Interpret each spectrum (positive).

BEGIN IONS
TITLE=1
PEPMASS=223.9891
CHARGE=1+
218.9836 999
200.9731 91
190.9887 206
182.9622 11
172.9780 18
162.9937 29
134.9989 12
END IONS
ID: Likely metal adduct ion. Estimated probability 0.58. It comes off at 10.0 min. Energy setting: 30.

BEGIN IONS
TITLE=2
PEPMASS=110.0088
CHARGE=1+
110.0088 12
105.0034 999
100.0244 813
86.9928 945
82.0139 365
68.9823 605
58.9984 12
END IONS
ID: Likely magnesium adduct ion: MgC3H4NO2+. Estimated probability 0.97. It comes off at 10.0 min. Energy setting: 30.

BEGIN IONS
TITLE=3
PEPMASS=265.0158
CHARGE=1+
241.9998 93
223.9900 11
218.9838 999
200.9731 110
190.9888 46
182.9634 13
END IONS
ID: Likely metal adduct ion. Estimated probability 0.66. It comes off at 10.0 min. Energy setting: 30.

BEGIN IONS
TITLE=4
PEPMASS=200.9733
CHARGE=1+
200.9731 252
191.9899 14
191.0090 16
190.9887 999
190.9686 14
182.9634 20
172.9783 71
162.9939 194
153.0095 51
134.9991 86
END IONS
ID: Likely calcium adduct ion: CaC8H3NO3+. Estimated probability 0.93. It comes off at 10.0 min. Energy setting: 30.

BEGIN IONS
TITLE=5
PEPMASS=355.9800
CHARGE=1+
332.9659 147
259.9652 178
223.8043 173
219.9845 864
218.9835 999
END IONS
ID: Likely inorganic or metal-containing ion. Estimated probability 0.80. It comes off at 10.0 min. Energy setting: 30.

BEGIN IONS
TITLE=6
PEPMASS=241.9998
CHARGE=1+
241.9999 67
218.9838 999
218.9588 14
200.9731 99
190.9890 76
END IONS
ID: Likely inorganic or metal-containing ion. Estimated probability 0.80. It comes off at 10.0 min. Energy setting: 30.

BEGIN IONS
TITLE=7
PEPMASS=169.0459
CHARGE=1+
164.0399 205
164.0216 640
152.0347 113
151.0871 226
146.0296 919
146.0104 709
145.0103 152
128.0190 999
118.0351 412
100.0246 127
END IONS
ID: Likely magnesium adduct ion: MgC5H9N2O3+. Estimated probability 0.69. It comes off at 10.0 min. Energy setting: 30.

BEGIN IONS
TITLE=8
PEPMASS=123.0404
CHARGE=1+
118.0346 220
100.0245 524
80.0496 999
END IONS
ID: Likely magnesium adduct ion: MgC4H7N2O+. Estimated probability 0.57. It comes off at 10.0 min. Energy setting: 30.

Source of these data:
Species: Arabidopsis thaliana
Mass spectrometer: Thermo Q Exactive HF hybrid Orbitrap
This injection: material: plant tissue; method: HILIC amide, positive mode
Study: Arabidopsis Nit1 knockout metabolomics
